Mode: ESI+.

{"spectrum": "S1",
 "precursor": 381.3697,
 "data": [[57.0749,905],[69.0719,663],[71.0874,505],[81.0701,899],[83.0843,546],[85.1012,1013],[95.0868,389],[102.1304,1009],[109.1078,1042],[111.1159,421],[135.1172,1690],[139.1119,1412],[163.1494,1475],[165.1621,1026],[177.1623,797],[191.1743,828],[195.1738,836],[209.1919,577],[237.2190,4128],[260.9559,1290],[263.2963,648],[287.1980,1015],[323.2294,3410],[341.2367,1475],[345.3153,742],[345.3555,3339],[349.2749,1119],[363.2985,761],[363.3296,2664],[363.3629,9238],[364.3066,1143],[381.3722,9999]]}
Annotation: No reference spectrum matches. Formula: undetermined. Fragments with one fitting formula: 135.1172 C10H15+, 85.1012 C6H13+, 83.0843 C6H11+, 81.0701 C6H9+. RT = 3.3 min

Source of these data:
Preparation in this study: Serum lipid extraction.
Run type: pooled QC
Method: LC-QTOF positive mode
Project: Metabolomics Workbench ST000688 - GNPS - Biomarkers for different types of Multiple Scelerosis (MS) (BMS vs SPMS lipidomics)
